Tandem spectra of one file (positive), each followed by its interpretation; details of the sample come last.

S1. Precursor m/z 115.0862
56.0498:3[C3H6N+ (loss of C2H5NO)] 58.0654:22[C3H8N+ (loss of C2H3NO)] 87.0916:14[C4H11N2+ (loss of CO)] 115.0865:100[C5H11N2O+ (precursor)]
Interpretation: [M+H]+ of C5H10N2O; best candidate, uncertain: 1,3-Dimethyl-2-imidazolidinone, CN1CCN(C)C1=O. (p = 0.68). Retention time: 244 s.
Ranked candidates for C5H10N2O [M+H]+: 68% 1,3-Dimethyl-2-imidazolidinone, CN1CCN(C)C1=O; 7% 1-methylpiperazin-2-one, CN1CCNCC1=O; 25% other

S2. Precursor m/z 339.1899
81.0699:13[C6H9+] 85.0648:9[C5H9O+] 95.0855:18[C7H11+] 97.1012:39[C7H13+] 107.0857:9[C8H11+] 125.0959:14[C8H13O+] 139.1117:9[C9H15O+] 143.1067:16[C8H15O2+ (loss of C9H12N2O3)] 164.0706:100[C9H10NO2+ (loss of C8H17NO3)] 182.0811:65[C9H12NO3+ (loss of C8H15NO2)]
Interpretation: Tentative composition C17H27N2O5+. (p = 0.51). Retention time: 237 s.

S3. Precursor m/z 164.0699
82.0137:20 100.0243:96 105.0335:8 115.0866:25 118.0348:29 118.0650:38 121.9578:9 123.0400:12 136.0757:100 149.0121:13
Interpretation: Ion formula C9H10NO2+; adduct and structure open. A better scan would help confirm this. Some main peaks are unassigned, so the spectrum may be mixed. Retention time: 250 s.

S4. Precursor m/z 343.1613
81.0699:9[C6H9+] 86.0964:7[C5H12N+] 93.0698:8[C7H9+] 95.0855:8[C7H11+] 97.1011:7[C7H13+] 109.0648:8[C7H9O+] 125.0963:12[C8H13O+] 289.1796:14 315.1667:9[C16H24N2NaO3+ (loss of CO)] 343.1641:100[C17H24N2NaO4+ (precursor)]
Interpretation: Likely formula C17H24N2O4 ([M+Na]+, ion C17H24N2NaO4+). Another ion of the same compound would help confirm this. (p = 0.73). Retention time: 251 s.

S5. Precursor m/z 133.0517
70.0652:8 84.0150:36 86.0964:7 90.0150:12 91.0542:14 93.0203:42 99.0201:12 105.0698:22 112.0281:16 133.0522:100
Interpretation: By mass alone: 91.0542 C7H7+, 70.0652 C4H8N+. Retention time: 247 s.

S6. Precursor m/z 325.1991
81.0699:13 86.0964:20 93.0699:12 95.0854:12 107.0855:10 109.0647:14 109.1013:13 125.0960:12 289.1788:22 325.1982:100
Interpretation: Precursor loses 2 H2O to 289.1788. By mass alone: 125.0960 C8H13O+, 109.1013 C8H13+, 109.0647 C7H9O+, 107.0855 C8H11+, 95.0854 C7H11+, 93.0699 C7H9+, 86.0964 C5H12N+, 81.0699 C6H9+. Retention time: 252 s.

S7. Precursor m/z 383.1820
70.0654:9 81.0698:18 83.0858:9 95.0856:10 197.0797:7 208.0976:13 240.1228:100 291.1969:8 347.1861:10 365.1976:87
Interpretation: Tentative composition C18H32KO6+. Another ion of the same compound would help confirm this. Retention time: 253 s.

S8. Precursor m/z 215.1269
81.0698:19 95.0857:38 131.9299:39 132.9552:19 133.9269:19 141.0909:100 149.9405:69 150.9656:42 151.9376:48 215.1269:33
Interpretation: Likely formula C11H18O4 ([M+H]+, ion C11H19O4+). Retention time: 241 s.

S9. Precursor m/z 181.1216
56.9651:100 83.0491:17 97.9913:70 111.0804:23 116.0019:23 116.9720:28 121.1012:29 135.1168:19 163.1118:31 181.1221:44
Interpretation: Ion formula C11H17O2+; adduct and structure open. Some main peaks are unassigned, so the spectrum may be mixed. Retention time: 249 s.

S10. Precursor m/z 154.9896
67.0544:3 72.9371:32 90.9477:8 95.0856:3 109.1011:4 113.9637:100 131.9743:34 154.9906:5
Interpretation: Reads as inorganic or metal-containing ion. (p = 0.80). Retention time: 248 s.

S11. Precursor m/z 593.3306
126.0912:3 166.0863:5[C9H12NO2+] 180.1016:4[C10H14NO2+] 301.1543:3 327.1705:2 344.1719:3 345.1805:67[C19H25N2O4+] 468.2489:100[C26H34N3O5+ (loss of C7H11NO)] 470.2645:43[C26H36N3O5+ (loss of C7H9NO)] 593.3323:21[C33H45N4O6+ (precursor)]
Interpretation: [M+H]+ of C33H44N4O6; best candidate, uncertain: Urobilinogen, CCC1=C(C)C(Cc2[nH]c(Cc3[nH]c(CC4NC(=O)C(C)=C4CC)c(C)c3CCC(=O)O)c(CCC(=O)O)c2C)NC1=O. Class: Tetrapyrroles and derivatives. (p = 0.57). Retention time: 244 s.
Ranked candidates for C33H44N4O6 [M+H]+: 57% Urobilinogen, CCC1=C(C)C(Cc2[nH]c(Cc3[nH]c(CC4NC(=O)C(C)=C4CC)c(C)c3CCC(=O)O)c(CCC(=O)O)c2C)NC1=O; 4% CCC=C(C)C(Cc1[nH]c(C=C2N=C(CC3NC(=O)C(C)=C3CC)C(C)=C2CCC(=O)O)c(CCC(=O)O)c1C)NC=O; 4% CCC1=C(C)C(Cc2[nH]c(Cc3[nH]c(CC4NC(=O)C(CC)=C4C)c(C)c3CCC(=O)O)c(CCC(=O)O)c2C)NC1=O; 35% other

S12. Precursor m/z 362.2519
81.0699:64[C6H9+] 109.0648:55[C7H9O+] 125.0962:43[C8H13O+] 137.0961:42[C9H13O+] 163.1115:31[C11H15O+ (loss of C7H21NO5)] 173.1176:47[C9H17O3+ (loss of C9H19NO3)] 204.0635:32 273.1846:42[C18H25O2+ (loss of H11NO4)] 291.1950:100[C18H27O3+ (loss of H9NO3)] 309.2054:37[C18H29O4+ (loss of 2 H2O + NH3)]
Interpretation: Tentatively delta14-9-PhytoF, CCC(O)C=CC(O)C1CC(O)C(CCCCCCCC(=O)O)O1 or a related isomer (C18H32O6, [M+NH4]+). (p = 0.59). Retention time: 240 s.
Ranked candidates for C18H32O6 [M+NH4]+: 13% delta14-10-PhytoF, CCC(O)C=CC1OC(C(O)CCCCCCCC(=O)O)CC1O; 9% delta14-9-PhytoF, CCC(O)C=CC(O)C1CC(O)C(CCCCCCCC(=O)O)O1; 4% delta10-13-PhytoF, CCC1OC(C(O)C=CC(O)CCCCCCCC(=O)O)CC1O; 4% FA 18:2+4O, CCC(O)C1CC(O)C(C=CC(O)CCCCCCCC(=O)O)O1; 70% other

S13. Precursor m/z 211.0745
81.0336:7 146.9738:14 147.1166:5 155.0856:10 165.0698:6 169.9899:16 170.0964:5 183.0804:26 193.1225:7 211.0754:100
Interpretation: Tentative composition C14H11O2+. Retention time: 236 s.

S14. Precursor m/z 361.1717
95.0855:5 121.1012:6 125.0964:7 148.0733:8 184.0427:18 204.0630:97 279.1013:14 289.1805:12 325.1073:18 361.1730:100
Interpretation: By mass alone: 125.0964 C8H13O+, 121.1012 C9H13+, 95.0855 C7H11+. Retention time: 237 s.

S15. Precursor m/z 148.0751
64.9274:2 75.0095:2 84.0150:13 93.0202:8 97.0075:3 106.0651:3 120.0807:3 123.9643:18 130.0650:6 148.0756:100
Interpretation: Likely formula C9H9NO ([M+H]+, ion C9H10NO+). Retention time: 253 s.

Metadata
Species: Gorilla gorilla
MS platform: Q Exactive
Run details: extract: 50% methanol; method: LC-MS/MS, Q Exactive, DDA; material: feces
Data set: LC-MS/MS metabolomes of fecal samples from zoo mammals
Tags: Feces
